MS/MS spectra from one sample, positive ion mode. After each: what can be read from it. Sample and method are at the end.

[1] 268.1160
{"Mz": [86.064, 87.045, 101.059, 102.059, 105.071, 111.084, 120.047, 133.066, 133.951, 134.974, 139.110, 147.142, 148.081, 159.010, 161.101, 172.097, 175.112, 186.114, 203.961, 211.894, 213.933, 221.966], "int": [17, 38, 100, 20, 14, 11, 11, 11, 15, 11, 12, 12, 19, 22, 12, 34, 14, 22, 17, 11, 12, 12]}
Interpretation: By mass alone: 105.071 C8H9+, 87.045 C4H7O2+. Candidate ion formulas, none certain: C13H18NO5+ (score 0.12, explains 38%). Retention time: 3.3 min.

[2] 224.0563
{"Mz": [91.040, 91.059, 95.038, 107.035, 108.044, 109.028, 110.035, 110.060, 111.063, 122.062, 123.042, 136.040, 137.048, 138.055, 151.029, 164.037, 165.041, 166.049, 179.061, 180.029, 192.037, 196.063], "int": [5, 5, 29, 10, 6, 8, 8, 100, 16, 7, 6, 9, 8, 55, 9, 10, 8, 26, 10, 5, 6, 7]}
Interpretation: C10H10NO5+; most likely C10H9NO5 as [M+H]+. No structure assigned. A better scan would help confirm this. Retention time: 2.8 min.
Chance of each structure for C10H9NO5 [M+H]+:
  6,7-dimethoxy-1H-3,1-benzoxazine-2,4-dione, COc1cc2[nH]c(=O)oc(=O)c2cc1OC 7%
  6,7-dimethoxy-4H-1,4-benzoxazine-2,3-dione, COc1cc2[nH]c(=O)c(=O)oc2cc1OC 5%
  8-methoxy-3-oxo-4H-1,4-benzoxazine-6-carboxylic acid, COc1cc(C(=O)O)cc2c1OCC(=O)N2 4%
  something else 84%
Peaks:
  108.044 C6H6NO+
  109.028 C6H5O2+
  110.060 C6H8NO+
  136.040 C7H6NO2+ loss of C3H4O3
  138.055 C7H8NO2+ loss of C3H2O3
  166.049 C8H8NO3+ loss of C2H2O2
  180.029 C8H6NO4+ loss of C2H4O

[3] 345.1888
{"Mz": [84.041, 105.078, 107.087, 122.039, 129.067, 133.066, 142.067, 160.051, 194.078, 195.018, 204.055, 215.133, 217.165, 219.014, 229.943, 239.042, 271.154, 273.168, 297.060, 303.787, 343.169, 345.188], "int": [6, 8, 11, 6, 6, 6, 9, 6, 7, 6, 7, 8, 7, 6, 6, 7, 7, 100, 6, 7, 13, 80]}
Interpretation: By mass alone: 107.087 C8H11+. Retention time: 3.8 min.

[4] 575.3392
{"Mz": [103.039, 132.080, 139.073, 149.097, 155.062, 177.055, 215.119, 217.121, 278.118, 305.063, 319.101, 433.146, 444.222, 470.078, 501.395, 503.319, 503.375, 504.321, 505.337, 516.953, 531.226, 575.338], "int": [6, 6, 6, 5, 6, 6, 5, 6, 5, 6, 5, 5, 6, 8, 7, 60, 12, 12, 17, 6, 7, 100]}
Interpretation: By mass alone: 149.097 C10H13O+, 103.039 C4H7O3+. Retention time: 5.4 min.

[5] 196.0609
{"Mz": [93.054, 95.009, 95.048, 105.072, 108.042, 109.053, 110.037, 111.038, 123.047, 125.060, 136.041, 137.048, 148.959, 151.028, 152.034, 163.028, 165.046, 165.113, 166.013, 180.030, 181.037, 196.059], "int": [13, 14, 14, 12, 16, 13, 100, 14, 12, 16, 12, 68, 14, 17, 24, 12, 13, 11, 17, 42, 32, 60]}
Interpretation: C9H10NO4+; most likely C9H9NO4 as [M+H]+. No structure assigned. Retention time: 3.3 min.
Chance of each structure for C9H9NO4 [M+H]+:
  5,6-dimethoxy-3H-1,3-benzoxazol-2-one, COc1cc2[nH]c(=O)oc2cc1OC 31%
  2-Hydroxy-6,7-dimethoxybenzoxazole, COc1ccc2[nH]c(=O)oc2c1OC 14%
  4,5-dimethoxy-3H-1,3-benzoxazol-2-one, COc1ccc2oc(=O)[nH]c2c1OC 6%
  something else 49%
Peaks:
  95.048 C6H7O+
  125.060 C7H9O2+ loss of C2HNO2
  152.034 C7H6NO3+ loss of C2H4O
  166.013 C7H4NO4+ loss of C2H6
  180.030 C8H6NO4+ loss of CH4
  196.059 precursor

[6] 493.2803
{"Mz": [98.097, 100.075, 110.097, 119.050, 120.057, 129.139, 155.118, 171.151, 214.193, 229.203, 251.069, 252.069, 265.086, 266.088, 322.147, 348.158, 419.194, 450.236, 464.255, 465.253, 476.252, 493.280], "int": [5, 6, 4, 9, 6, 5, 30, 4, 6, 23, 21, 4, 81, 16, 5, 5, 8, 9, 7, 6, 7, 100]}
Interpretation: [M+H]+ of C28H36N4O4; a weak lead is O=C1CC2NCCCNCCCCN(CCCN1)C(=O)C1c3c(cccc32)OC1c1ccc(O)cc1 or something close to it. Retention time: 2.9 min.
Chance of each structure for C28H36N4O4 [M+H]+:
  O=C1C2c3cc(ccc3OC2c2ccc(O)cc2)C2CC(O)=NCCCN1CCCCNCCCN2 27%
  O=C1CC2NCCCNCCCCN(CCCN1)C(=O)C=Cc1ccc(O)c(c1)Oc1ccc2cc1 15%
  O=C1CC2NCCCNCCCCN(CCCN1)C(=O)C1c3c(cccc32)OC1c1ccc(O)cc1 14%
  something else 44%
Peaks:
  98.097 C6H12N+
  100.075 C5H10NO+
  110.097 C7H12N+
  119.050 C8H7O+
  129.139 C7H17N2+
  155.118 C8H15N2O+
  171.151 C9H19N2O+
  229.203 C11H25N4O+
  265.086 C17H13O3+
  348.158 C22H22NO3+
  450.236 C26H32N3O4+ loss of C2H5N
  464.255 C27H34N3O4+ loss of CH3N
  465.253 C26H33N4O4+ loss of C2H4
  476.252 C28H34N3O4+ loss of NH3
  493.280 precursor

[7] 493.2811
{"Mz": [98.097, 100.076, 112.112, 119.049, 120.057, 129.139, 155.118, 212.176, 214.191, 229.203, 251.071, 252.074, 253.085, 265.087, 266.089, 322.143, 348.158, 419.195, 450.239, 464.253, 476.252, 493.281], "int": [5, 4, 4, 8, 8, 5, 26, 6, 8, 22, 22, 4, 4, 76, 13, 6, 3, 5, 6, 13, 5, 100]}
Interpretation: [M+H]+ of C28H36N4O4; a weak lead is O=C1C2c3cc(ccc3OC2c2ccc(O)cc2)C2CC(O)=NCCCN1CCCCNCCCN2 or something close to it. Retention time: 3.0 min.
Chance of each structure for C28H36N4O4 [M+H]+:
  O=C1C2c3cc(ccc3OC2c2ccc(O)cc2)C2CC(O)=NCCCN1CCCCNCCCN2 35%
  O=C1CC2NCCCNCCCCN(CCCN1)C(=O)C=Cc1ccc(O)c(c1)Oc1ccc2cc1 12%
  O=C1CC2NCCCNCCCCN(CCCN1)C(=O)C1c3c(cccc32)OC1c1ccc(O)cc1 11%
  O=C1CC2NCCCCNCCCN(CCCN1)C(=O)C1c3cc2ccc3OC1c1ccc(O)cc1 6%
  something else 36%
Peaks:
  98.097 C6H12N+
  100.076 C5H10NO+
  112.112 C7H14N+
  119.049 C8H7O+
  120.057 C6H6N3+
  129.139 C7H17N2+
  155.118 C8H15N2O+
  212.176 C11H22N3O+
  214.191 C11H24N3O+
  229.203 C11H25N4O+
  251.071 C16H11O3+
  253.085 C16H13O3+
  265.087 C17H13O3+
  322.143 C20H20NO3+
  419.195 C25H27N2O4+ loss of C3H10N2
  450.239 C26H32N3O4+ loss of C2H5N
  464.253 C27H34N3O4+ loss of CH3N
  476.252 C28H34N3O4+ loss of NH3
  493.281 precursor

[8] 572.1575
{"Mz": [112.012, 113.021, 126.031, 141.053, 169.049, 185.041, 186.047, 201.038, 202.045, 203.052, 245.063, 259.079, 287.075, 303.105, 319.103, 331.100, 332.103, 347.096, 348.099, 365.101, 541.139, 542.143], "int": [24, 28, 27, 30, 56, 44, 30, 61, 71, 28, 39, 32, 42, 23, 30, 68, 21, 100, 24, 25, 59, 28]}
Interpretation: Tentative composition C22H31NNaO15+. Retention time: 3.0 min.
Peaks:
  113.021 C3H6NaO3+
  126.031 C7H5NNa+
  141.053 C5H10NaO3+
  169.049 C8H9O4+
  185.041 C6H10NaO5+
  201.038 C6H10NaO6+
  203.052 C6H12NaO6+
  245.063 C8H14NaO7+
  259.079 C9H16NaO7+
  303.105 C11H20NaO8+

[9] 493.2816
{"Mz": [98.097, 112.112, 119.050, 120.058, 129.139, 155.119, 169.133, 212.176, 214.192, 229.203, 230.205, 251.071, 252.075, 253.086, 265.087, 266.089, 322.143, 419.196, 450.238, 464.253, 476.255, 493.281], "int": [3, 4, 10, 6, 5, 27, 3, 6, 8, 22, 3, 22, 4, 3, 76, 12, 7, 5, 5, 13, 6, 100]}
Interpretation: [M+H]+ of C28H36N4O4; a weak lead is O=C1C2c3cc(ccc3OC2c2ccc(O)cc2)C2CC(O)=NCCCN1CCCCNCCCN2 or something close to it. Likely class: 2-arylbenzofuran flavonoids. Retention time: 3.1 min.
Chance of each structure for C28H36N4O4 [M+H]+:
  O=C1C2c3cc(ccc3OC2c2ccc(O)cc2)C2CC(O)=NCCCN1CCCCNCCCN2 35%
  O=C1CC2NCCCNCCCCN(CCCN1)C(=O)C=Cc1ccc(O)c(c1)Oc1ccc2cc1 12%
  O=C1CC2NCCCNCCCCN(CCCN1)C(=O)C1c3c(cccc32)OC1c1ccc(O)cc1 11%
  O=C1CC2NCCCCNCCCN(CCCN1)C(=O)C1c3cc2ccc3OC1c1ccc(O)cc1 6%
  something else 36%
Peaks:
  98.097 C6H12N+
  112.112 C7H14N+
  119.050 C8H7O+
  129.139 C7H17N2+
  155.119 C8H15N2O+
  169.133 C9H17N2O+
  212.176 C11H22N3O+
  214.192 C11H24N3O+
  229.203 C11H25N4O+
  251.071 C16H11O3+
  253.086 C16H13O3+
  265.087 C17H13O3+
  322.143 C20H20NO3+
  419.196 C25H27N2O4+ loss of C3H10N2
  450.238 C26H32N3O4+ loss of C2H5N
  464.253 C27H34N3O4+ loss of CH3N
  476.255 C28H34N3O4+ loss of NH3
  493.281 precursor

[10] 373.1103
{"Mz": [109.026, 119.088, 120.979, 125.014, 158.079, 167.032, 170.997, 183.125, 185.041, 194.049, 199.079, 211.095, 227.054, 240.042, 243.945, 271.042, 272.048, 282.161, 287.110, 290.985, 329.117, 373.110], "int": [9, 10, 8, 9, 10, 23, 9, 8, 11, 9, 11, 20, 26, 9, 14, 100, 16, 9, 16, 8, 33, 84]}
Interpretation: Tentative composition C14H22NaO10+. Retention time: 3.2 min.
Peaks:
  109.026 C4H6NaO2+
  167.032 C6H8NaO4+
  185.041 C6H10NaO5+
  211.095 C9H16NaO4+
  227.054 C8H12NaO6+
  271.042 C9H12NaO8+
  287.110 C11H20NaO7+ loss of C3H2O3
  373.110 precursor

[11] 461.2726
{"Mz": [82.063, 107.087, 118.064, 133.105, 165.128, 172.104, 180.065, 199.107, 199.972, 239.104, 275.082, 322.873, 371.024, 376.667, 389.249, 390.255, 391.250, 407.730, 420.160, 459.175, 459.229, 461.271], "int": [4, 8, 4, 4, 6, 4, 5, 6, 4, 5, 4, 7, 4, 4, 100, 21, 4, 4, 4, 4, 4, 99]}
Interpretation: C21H42NaO9+; most likely C21H42O9 as [M+Na]+. No structure assigned. A better scan would help confirm this. Retention time: 4.5 min.
Chance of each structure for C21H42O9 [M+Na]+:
  CC(O)COC(C)COC(C)COC(C)COC(C)COC(C)COCCC(=O)O 17%
  CC(O)COC(C)COC(C)COC(C)COC(C)COC(C)COC(C)C(=O)O (in silico) 8%
  something else 75%
Peaks:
  165.128 C11H17O+
  389.249 C18H38NaO7+ loss of C3H4O2
  461.271 precursor

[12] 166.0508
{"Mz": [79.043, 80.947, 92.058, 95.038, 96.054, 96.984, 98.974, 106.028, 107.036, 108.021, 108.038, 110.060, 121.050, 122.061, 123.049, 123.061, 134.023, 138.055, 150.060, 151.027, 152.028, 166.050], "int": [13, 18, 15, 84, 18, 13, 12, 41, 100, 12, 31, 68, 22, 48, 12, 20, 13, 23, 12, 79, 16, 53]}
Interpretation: C8H8NO3+; most likely C8H7NO3 as [M+H]+. No structure assigned. Retention time: 3.2 min.
Chance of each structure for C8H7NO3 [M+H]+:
  Coixol, COc1ccc2nc(O)oc2c1 16%
  5-Pyridoxolactone, Cc1ncc2c(c1O)COC2=O 4%
  something else 80%
Peaks:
  106.028 C6H4NO+ loss of C2H4O2
  110.060 C6H8NO+ loss of C2O2
  122.061 C7H8NO+ loss of CO2
  134.023 C7H4NO2+ loss of CH4O
  138.055 C7H8NO2+ loss of CO
  166.050 precursor

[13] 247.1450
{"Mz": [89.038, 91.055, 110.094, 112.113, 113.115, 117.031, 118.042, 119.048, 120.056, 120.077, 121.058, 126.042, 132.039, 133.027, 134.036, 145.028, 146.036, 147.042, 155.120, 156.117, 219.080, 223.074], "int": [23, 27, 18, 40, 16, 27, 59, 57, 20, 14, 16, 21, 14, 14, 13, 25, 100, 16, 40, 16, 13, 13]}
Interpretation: By mass alone: 112.113 C7H14N+, 91.055 C7H7+. Commonly read as 91.055 (benzyl or tropylium), though other structures fit. Retention time: 2.9 min.

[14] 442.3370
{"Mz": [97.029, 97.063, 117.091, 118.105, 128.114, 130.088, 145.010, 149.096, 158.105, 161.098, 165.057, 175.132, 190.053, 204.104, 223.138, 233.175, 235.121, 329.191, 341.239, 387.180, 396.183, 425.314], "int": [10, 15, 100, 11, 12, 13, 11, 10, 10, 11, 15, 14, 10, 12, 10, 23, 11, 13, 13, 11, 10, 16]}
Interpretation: [M+NH4]+ of C21H44O8; best candidate, uncertain: PPG (7), CC(O)COC(C)COC(C)COC(C)COC(C)COC(C)COC(C)CO. Retention time: 4.5 min.

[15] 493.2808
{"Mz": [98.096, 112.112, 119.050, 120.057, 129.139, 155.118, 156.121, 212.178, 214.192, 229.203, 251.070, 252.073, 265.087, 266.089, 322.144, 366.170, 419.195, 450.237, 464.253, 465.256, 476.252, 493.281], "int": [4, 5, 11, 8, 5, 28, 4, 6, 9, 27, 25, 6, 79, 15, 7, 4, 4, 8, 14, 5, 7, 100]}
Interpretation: [M+H]+ of C28H36N4O4; a weak lead is O=C1C2c3cc(ccc3OC2c2ccc(O)cc2)C2CC(O)=NCCCN1CCCCNCCCN2 or something close to it. Retention time: 3.0 min.
Chance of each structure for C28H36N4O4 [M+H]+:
  O=C1C2c3cc(ccc3OC2c2ccc(O)cc2)C2CC(O)=NCCCN1CCCCNCCCN2 35%
  O=C1CC2NCCCNCCCCN(CCCN1)C(=O)C=Cc1ccc(O)c(c1)Oc1ccc2cc1 12%
  O=C1CC2NCCCNCCCCN(CCCN1)C(=O)C1c3c(cccc32)OC1c1ccc(O)cc1 11%
  O=C1CC2NCCCCNCCCN(CCCN1)C(=O)C1c3cc2ccc3OC1c1ccc(O)cc1 6%
  something else 36%
Peaks:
  98.096 C6H12N+
  112.112 C7H14N+
  119.050 C8H7O+
  129.139 C7H17N2+
  155.118 C8H15N2O+
  214.192 C11H24N3O+
  229.203 C11H25N4O+
  251.070 C16H11O3+
  265.087 C17H13O3+
  322.144 C20H20NO3+
  366.170 C22H24NO4+
  419.195 C25H27N2O4+ loss of C3H10N2
  450.237 C26H32N3O4+ loss of C2H5N
  464.253 C27H34N3O4+ loss of CH3N
  476.252 C28H34N3O4+ loss of NH3
  493.281 precursor

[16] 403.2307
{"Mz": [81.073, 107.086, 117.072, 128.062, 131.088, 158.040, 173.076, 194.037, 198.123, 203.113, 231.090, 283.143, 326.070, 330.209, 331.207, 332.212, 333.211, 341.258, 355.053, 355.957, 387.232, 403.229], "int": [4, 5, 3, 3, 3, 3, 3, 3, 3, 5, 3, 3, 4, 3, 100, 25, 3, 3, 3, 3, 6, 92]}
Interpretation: Tentative composition C18H36NaO8+. A better scan would help confirm this. Retention time: 4.2 min.
Peaks:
  107.086 C8H11+
  331.207 C15H32NaO6+ loss of C3H4O2
  403.229 precursor

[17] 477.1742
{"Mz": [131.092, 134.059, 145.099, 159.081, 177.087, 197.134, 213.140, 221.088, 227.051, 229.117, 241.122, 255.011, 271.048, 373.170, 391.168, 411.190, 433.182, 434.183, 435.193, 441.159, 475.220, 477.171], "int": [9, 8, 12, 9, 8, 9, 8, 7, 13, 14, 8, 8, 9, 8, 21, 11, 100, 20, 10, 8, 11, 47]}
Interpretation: Tentative composition C22H30NaO10+. A better scan would help confirm this. Retention time: 4.4 min.
Peaks:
  159.081 C11H11O+
  197.134 C15H17+
  227.051 C8H12NaO6+
  255.011 C8H8NaO8+
  433.182 C21H30NaO8+ loss of CO2
  477.171 precursor

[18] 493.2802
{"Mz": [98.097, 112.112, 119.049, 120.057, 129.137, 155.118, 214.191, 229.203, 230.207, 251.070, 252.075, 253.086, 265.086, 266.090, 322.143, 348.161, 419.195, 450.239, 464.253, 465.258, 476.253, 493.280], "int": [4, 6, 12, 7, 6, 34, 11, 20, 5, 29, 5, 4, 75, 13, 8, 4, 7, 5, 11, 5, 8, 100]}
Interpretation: [M+H]+ of C28H36N4O4; a weak lead is O=C1C2c3cc(ccc3OC2c2ccc(O)cc2)C2CC(O)=NCCCN1CCCCNCCCN2 or something close to it. Retention time: 2.9 min.
Chance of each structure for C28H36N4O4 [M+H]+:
  O=C1C2c3cc(ccc3OC2c2ccc(O)cc2)C2CC(O)=NCCCN1CCCCNCCCN2 35%
  O=C1CC2NCCCNCCCCN(CCCN1)C(=O)C=Cc1ccc(O)c(c1)Oc1ccc2cc1 12%
  O=C1CC2NCCCNCCCCN(CCCN1)C(=O)C1c3c(cccc32)OC1c1ccc(O)cc1 11%
  O=C1CC2NCCCCNCCCN(CCCN1)C(=O)C1c3cc2ccc3OC1c1ccc(O)cc1 6%
  something else 36%
Peaks:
  98.097 C6H12N+
  112.112 C7H14N+
  119.049 C8H7O+
  129.137 C7H17N2+
  155.118 C8H15N2O+
  214.191 C11H24N3O+
  229.203 C11H25N4O+
  251.070 C16H11O3+
  253.086 C16H13O3+
  265.086 C17H13O3+
  322.143 C20H20NO3+
  348.161 C22H22NO3+
  419.195 C25H27N2O4+ loss of C3H10N2
  450.239 C26H32N3O4+ loss of C2H5N
  464.253 C27H34N3O4+ loss of CH3N
  476.253 C28H34N3O4+ loss of NH3
  493.280 precursor

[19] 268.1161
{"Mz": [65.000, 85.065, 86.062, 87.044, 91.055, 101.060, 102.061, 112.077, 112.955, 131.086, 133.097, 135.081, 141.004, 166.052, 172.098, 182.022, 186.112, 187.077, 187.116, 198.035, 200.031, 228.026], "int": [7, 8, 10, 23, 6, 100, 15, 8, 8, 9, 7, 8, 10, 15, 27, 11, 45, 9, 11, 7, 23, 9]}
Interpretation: By mass alone: 131.086 C10H11+, 112.077 C6H10NO+, 91.055 C7H7+, 87.044 C4H7O2+. Candidate ion formulas, none certain: C13H18NO5+ (score 0.19, explains 57%). Retention time: 3.4 min.

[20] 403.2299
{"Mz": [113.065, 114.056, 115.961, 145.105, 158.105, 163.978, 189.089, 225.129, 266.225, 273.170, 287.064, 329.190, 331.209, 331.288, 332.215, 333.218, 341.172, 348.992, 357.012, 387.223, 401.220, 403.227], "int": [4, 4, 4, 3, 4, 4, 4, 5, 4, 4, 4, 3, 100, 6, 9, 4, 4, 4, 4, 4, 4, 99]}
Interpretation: Tentative composition C18H36NaO8+. A better scan would help confirm this. Retention time: 4.2 min.
Peaks:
  331.209 C15H32NaO6+ loss of C3H4O2

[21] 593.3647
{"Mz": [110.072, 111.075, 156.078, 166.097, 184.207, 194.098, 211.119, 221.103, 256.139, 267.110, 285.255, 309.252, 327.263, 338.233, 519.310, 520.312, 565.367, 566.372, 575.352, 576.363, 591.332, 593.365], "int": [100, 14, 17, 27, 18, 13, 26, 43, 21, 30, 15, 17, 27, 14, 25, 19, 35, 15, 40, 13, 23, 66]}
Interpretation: Tentative composition C29H49N6O7+. Retention time: 5.2 min.
Peaks:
  110.072 C5H8N3+
  166.097 C8H12N3O+
  184.207 C12H26N+
  194.098 C14H12N+
  256.139 C9H22NO7+
  267.110 C11H15N4O4+
  285.255 C16H33N2O2+
  327.263 C18H35N2O3+
  520.312 C26H42N5O6+ loss of C3H7NO
  565.367 C28H49N6O6+ loss of CO
  575.352 C29H47N6O6+ loss of H2O
  593.365 precursor

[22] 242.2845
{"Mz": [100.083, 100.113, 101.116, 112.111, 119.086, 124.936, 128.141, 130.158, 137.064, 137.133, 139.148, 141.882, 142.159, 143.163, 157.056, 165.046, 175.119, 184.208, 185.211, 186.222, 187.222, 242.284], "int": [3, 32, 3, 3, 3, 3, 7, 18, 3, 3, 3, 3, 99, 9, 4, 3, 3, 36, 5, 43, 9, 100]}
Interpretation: The ion is C16H36N+. Likely class: Organonitrogen compounds. A better scan would help confirm this. Retention time: 4.8 min.
Peaks:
  100.113 C6H14N+
  130.158 C8H20N+
  142.159 C9H20N+
  186.222 C12H28N+ loss of C4H8
  242.284 precursor

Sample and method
Species: Bacillus subtilis with Zea mays
MS platform: maXis
Preparation in this study: Rhizosphere extracted with 80% methanol; maXis QTOF, C18 column, positive mode, 5 µL injection.
Extract: 80% methanol
Material: maize rhizosphere
Method: C18 column, positive mode, maXis
Treatment: Bacillus subtilis inoculation
Dataset: 2015 10 05 BacilliInteractions
Repository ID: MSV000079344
